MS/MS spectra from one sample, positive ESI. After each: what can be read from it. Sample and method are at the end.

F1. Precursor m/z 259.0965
259.0966 <999> [C15H15O4+ (precursor)] | 229.0505 <189> [C13H9O4+ (loss of C2H6)] | 205.0485 <76> [C11H9O4+ (loss of C4H6)] | 227.0751 <62> | 189.0535 <42> [C11H9O3+ (loss of C4H6O)] | 217.0546 <42> | 230.0548 <32> | 217.0901 <31> | 177.0540 <28> [C10H9O3+ (loss of C5H6O)] | 203.0330 <27> [C11H7O4+ (loss of C4H8)] | 244.0651 <27> | 161.0629 <26> | 201.0514 <22> | 173.0579 <21> [C11H9O2+ (loss of C4H6O2)] | 231.0576 <21> | 141.0647 <21> | 234.9369 <19> | 243.0540 <17> | 193.0536 <16> | 213.0571 <16> | 148.0564 <16> | 199.0750 <14> [C13H11O2+ (loss of C2H4O2)]
Assignment: The ion is C15H15O4+. This scan alone may not settle the call. (p = 0.98). It comes off at 9.8 min.
Possible structures for C15H14O4 [M+H]+ (probability): 0.10 Xanthoxyletin, COc1c2c(cc3oc(=O)ccc13)OC(C)(C)C=C2; 0.09 5-Methoxyseselin, COc1cc2c(c3oc(=O)ccc13)C=CC(C)(C)O2; 0.05 4-methoxy-8,8-dimethylpyrano[2,3-f]chromen-2-one, COc1cc(=O)oc2c3c(ccc12)OC(C)(C)C=C3; 0.04 Alloxanthoxyletin, COc1cc2oc(=O)ccc2c2c1C=CC(C)(C)O2; 0.04 Luvangetin, COc1c2c(cc3ccc(=O)oc13)C=CC(C)(C)O2; 0.68 not listed

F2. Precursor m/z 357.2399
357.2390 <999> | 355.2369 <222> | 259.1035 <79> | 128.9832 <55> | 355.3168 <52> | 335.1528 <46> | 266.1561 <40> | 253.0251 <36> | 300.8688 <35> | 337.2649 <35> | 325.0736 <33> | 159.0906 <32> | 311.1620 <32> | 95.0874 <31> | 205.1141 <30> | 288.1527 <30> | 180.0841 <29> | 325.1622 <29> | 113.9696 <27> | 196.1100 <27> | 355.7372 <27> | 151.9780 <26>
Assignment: Best ion formula, uncertain: C21H34NaO3+. Another ion of the same compound would help confirm this. It comes off at 9.8 min.

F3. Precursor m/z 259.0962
259.0957 <999> [C15H15O4+ (precursor)] | 229.0506 <118> [C13H9O4+ (loss of C2H6)] | 217.0500 <71> [C12H9O4+ (loss of C3H6)] | 205.0480 <68> [C11H9O4+ (loss of C4H6)] | 227.0705 <68> [C14H11O3+ (loss of CH4O)] | 189.0538 <45> [C11H9O3+ (loss of C4H6O)] | 203.0338 <30> [C11H7O4+ (loss of C4H8)] | 244.0704 <26> | 241.0808 <22> | 252.9508 <21> | 177.0558 <17> | 217.0846 <16> [C13H13O3+ (loss of C2H2O)] | 243.0463 <16> | 115.1417 <12> | 153.0663 <11> | 230.0522 <11> | 201.0454 <10> | 119.8688 <10> | 231.0457 <10> | 148.8298 <8> | 234.8987 <8> | 253.9508 <8>
Assignment: Likely formula C15H14O4 ([M+H]+, ion C15H15O4+). (p = 0.84). It comes off at 9.8 min.
Possible structures for C15H14O4 [M+H]+ (probability): 0.24 Xanthoxyletin, COc1c2c(cc3oc(=O)ccc13)OC(C)(C)C=C2; 0.07 5-Methoxyseselin, COc1cc2c(c3oc(=O)ccc13)C=CC(C)(C)O2; 0.69 not listed

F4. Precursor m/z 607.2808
338.1031 <999> | 607.2791 <791> [C37H39N2O6+ (precursor)] | 605.2610 <381> | 310.1074 <286> [C18H16NO4+] | 589.2697 <248> [C37H37N2O5+ (loss of H2O)] | 339.1058 <139> | 590.2775 <123> | 587.2545 <111> | 340.1154 <95> [C19H18NO5+] | 252.1722 <68> [C18H22N+] | 349.1426 <68> [C22H21O4+] | 549.2274 <55> [C35H33O6+ (loss of C2H6N2)] | 588.2584 <53> | 250.1542 <48> | 338.0641 <43> [C18H12NO6+] | 229.0875 <37> | 521.1998 <36> | 311.1143 <33> | 234.1210 <32> | 242.1176 <32> | 390.1316 <32> | 591.2787 <32>
Assignment: Best ion formula, uncertain: C37H39N2O6+. (p = 0.74). It comes off at 9.8 min.

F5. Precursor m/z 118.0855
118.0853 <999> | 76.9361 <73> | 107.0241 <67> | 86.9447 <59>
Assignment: The ion is C5H12NO2+. This scan alone may not settle the call. It comes off at 9.8 min.

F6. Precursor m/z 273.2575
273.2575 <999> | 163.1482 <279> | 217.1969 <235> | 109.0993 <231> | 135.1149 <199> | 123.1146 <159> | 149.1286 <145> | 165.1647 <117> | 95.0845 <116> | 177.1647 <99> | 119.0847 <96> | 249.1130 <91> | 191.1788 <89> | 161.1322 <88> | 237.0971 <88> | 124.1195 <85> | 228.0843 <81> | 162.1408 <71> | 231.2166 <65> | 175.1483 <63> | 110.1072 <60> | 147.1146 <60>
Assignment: The ion is C20H33+. It comes off at 9.8 min.

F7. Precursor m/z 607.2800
338.1027 <999> [C19H16NO5+] | 607.2807 <723> [C37H39N2O6+ (precursor)] | 605.2600 <574> | 310.1080 <284> | 339.1045 <179> | 252.1739 <140> [C18H22N+] | 589.2668 <130> [C37H37N2O5+ (loss of H2O)] | 340.1149 <118> [C19H18NO5+] | 590.2744 <101> | 588.2586 <77> | 250.1608 <55> | 587.2440 <54> | 311.1109 <54> | 505.2072 <54> [C32H29N2O4+] | 341.1245 <48> | 541.2305 <47> | 310.0719 <42> | 349.1409 <41> | 280.0605 <40> | 497.2828 <39> | 253.1799 <37> | 254.0497 <36>
Assignment: Best ion formula, uncertain: C37H39N2O6+. (p = 0.74). It comes off at 9.8 min.

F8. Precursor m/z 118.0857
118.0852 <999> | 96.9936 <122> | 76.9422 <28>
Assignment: The ion is C5H12NO2+. This scan alone may not settle the call. It comes off at 9.8 min.

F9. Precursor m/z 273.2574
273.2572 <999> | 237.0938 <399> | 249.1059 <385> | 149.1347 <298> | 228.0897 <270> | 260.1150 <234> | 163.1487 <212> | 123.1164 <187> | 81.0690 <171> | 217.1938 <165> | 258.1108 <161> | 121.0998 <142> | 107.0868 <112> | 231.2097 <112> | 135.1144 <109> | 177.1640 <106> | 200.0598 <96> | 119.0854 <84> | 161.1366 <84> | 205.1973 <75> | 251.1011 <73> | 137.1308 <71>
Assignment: The ion is C20H33+. It comes off at 9.8 min.

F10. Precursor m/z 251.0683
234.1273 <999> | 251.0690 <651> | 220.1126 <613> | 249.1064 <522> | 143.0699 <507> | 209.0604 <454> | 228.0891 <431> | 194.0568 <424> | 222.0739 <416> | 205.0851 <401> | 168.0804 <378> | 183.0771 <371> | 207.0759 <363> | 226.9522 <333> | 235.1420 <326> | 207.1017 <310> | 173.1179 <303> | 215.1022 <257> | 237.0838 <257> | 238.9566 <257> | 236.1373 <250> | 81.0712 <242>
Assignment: The ion is C14H12NaO3+. Another ion of the same compound would help confirm this. It comes off at 9.8 min.

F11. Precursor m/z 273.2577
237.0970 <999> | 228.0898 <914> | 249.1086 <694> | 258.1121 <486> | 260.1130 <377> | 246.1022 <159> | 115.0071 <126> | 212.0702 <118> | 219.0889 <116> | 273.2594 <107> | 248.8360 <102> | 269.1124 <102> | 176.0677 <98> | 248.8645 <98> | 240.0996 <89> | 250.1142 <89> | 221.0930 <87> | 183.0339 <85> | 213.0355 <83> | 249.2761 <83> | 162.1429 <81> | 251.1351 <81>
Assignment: The ion is C20H33+. This scan alone may not settle the call. Much of the strong signal is not assigned to this ion. It comes off at 9.9 min.

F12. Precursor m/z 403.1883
403.1873 <999> [C24H28NaO4+ (precursor)] | 189.0544 <191> [C11H9O3+] | 255.1021 <128> [C16H15O3+] | 281.1164 <48> [C18H17O3+] | 243.1075 <43> | 267.1043 <42> | 295.1371 <36> | 257.1183 <32> [C16H17O3+] | 159.0413 <32> [C8H8NaO2+] | 190.0594 <32> | 203.0706 <30> [C12H11O3+] | 203.1778 <26> | 325.1817 <25> | 334.1215 <24> | 377.8606 <24> | 229.0829 <23> | 256.1069 <22> | 107.0843 <21> [C8H11+] | 119.0844 <21> [C9H11+] | 271.1281 <20> [C15H20NaO3+] | 135.1208 <20> | 163.1411 <19>
Assignment: Tentatively Clausarin, C=CC(C)(C)c1cc2c(O)c3c(c(C(C)(C)C=C)c2oc1=O)OC(C)(C)C=C3 or a related isomer (C24H28O4, [M+Na]+). Another ion of the same compound would help confirm this. (p = 0.68). It comes off at 9.9 min.

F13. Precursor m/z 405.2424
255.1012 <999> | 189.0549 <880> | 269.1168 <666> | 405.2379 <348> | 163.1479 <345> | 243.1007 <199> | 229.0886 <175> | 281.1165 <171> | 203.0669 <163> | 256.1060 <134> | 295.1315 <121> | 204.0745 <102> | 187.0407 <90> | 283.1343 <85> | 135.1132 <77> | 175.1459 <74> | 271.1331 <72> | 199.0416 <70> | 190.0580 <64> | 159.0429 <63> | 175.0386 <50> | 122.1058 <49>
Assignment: Formula candidates: C19H37N2O5S+ (97% of fragment height). Small ions: 163.1479 C12H19+. It comes off at 10.0 min.

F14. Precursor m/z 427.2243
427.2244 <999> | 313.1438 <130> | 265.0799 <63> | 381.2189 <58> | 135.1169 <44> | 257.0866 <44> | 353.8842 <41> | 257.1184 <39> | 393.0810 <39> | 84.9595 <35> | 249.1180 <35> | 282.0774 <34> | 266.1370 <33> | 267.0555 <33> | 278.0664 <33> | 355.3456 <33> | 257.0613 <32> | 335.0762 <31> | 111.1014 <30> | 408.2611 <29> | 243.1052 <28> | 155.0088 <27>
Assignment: Neutral losses: CH2O2 to 381.2189. Small ions: 135.1169 C10H15+. It comes off at 10.0 min.

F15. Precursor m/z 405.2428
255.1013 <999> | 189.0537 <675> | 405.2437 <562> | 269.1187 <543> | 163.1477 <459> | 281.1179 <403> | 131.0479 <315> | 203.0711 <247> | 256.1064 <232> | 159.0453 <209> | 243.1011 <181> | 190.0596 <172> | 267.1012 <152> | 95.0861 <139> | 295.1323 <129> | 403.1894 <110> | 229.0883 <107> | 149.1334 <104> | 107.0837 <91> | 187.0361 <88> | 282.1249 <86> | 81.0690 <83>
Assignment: Small ions: 163.1477 C12H19+, 95.0861 C7H11+. It comes off at 10.0 min.

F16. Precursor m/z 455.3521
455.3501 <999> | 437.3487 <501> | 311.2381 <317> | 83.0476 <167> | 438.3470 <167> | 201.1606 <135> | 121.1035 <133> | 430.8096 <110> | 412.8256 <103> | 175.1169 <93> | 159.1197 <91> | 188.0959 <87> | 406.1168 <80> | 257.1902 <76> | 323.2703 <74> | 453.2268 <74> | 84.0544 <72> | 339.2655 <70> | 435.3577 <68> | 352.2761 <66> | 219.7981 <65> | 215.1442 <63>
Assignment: Best ion formula, uncertain: C30H47O3+. It comes off at 10.0 min.

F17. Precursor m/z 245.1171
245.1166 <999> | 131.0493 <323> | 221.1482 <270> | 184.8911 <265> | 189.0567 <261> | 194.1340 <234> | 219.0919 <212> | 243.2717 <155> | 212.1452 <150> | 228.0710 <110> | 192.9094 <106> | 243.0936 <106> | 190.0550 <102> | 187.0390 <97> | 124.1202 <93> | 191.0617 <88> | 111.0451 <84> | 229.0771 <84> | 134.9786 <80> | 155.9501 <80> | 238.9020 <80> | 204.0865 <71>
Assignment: Tentatively Osthole, COc1ccc2ccc(=O)oc2c1CC=C(C)C or a related isomer (C15H16O3, [M+H]+). Much of the strong signal is not assigned to this ion. It comes off at 10.0 min.

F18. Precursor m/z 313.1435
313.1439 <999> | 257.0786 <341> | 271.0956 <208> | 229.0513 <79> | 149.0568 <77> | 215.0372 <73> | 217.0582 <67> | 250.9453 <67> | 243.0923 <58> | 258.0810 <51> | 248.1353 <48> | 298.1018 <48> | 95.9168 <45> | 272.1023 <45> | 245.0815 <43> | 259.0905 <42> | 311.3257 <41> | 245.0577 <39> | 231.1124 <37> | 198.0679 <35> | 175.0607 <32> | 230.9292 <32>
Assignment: Likely formula C19H20O4 ([M+H]+, ion C19H21O4+). It comes off at 10.0 min.

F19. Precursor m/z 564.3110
313.1428 <999> [C19H21O4+] | 564.3089 <751> [C37H42NO4+ (precursor)] | 257.0795 <222> [C15H13O4+] | 314.1450 <205> | 287.1248 <147> [C17H19O4+] | 236.1056 <136> [C16H14NO+] | 184.1111 <131> [C13H14N+] | 454.2354 <111> [C30H32NO3+] | 245.0806 <93> [C14H13O4+] | 168.0770 <68> | 496.2524 <59> | 194.0982 <58> | 210.0930 <56> | 182.0988 <52> | 183.1015 <51> [C10H15O3+] | 215.0337 <49> [C12H7O4+] | 494.2350 <47> | 208.1142 <46> | 497.2476 <46> [C36H33O2+ (loss of CH9NO2)] | 185.1201 <45> | 272.1060 <40> [C19H14NO+] | 209.1106 <36>
Assignment: Best ion formula, uncertain: C37H42NO4+. (p = 0.53). It comes off at 10.0 min.

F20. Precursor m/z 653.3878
653.3882 <999> [C33H58NaO11+ (precursor)] | 413.1775 <170> | 241.2184 <59> | 409.2583 <50> [C23H37O6+] | 227.0887 <45> | 651.3051 <27> | 267.1201 <25> | 449.2814 <24> [C24H42NaO6+] | 414.1779 <23> | 453.2011 <18> | 245.1370 <16> | 242.2194 <15> | 340.1212 <13> | 169.0457 <13> [C6H10NaO4+] | 331.2196 <12> | 450.2907 <11> | 415.1871 <11> | 169.0780 <10> | 228.0935 <10> | 650.2314 <9> | 338.1153 <8> | 427.3087 <8>
Assignment: Likely formula C33H58O11 ([M+Na]+, ion C33H58NaO11+). Class: Carboxylic acids and derivatives. (p = 0.88). It comes off at 10.1 min.

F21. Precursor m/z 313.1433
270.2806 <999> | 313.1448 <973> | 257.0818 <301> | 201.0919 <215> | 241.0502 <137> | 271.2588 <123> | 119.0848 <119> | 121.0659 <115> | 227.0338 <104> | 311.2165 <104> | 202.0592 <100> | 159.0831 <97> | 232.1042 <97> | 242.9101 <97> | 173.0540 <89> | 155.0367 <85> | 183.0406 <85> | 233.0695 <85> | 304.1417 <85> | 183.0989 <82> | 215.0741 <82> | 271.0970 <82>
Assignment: Best ion formula, uncertain: C19H21O4+. It comes off at 10.1 min.

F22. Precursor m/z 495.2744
495.2756 <999> [C30H39O6+ (precursor)] | 187.1488 <353> [C14H19+] | 393.2090 <267> | 145.1012 <263> [C11H13+] | 349.2140 <228> [C24H29O2+] | 375.1933 <191> [C25H27O3+] | 250.1582 <178> | 161.0598 <151> [C10H9O2+] | 181.1053 <134> [C7H17O5+] | 347.1974 <129> [C24H27O2+] | 173.1325 <117> [C13H17+] | 251.1445 <104> | 249.1293 <97> | 185.1313 <95> [C14H17+] | 307.1699 <93> [C21H23O2+] | 205.0512 <92> | 223.1479 <92> [C17H19+] | 183.1192 <85> | 219.0704 <85> | 194.1079 <83> | 348.2041 <83> | 305.1257 <81>
Assignment: Best ion formula, uncertain: C30H39O6+. (p = 0.66). It comes off at 10.1 min.

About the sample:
Species: Citrus sinensis
Mass spectrometer: maXis 4G
Preparation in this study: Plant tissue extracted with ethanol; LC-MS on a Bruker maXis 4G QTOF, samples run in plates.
This injection: hlb disease rating: 5; genotype: rootstock: Swingle; material: Roots; health: Sick; strain: Valencia
Dataset: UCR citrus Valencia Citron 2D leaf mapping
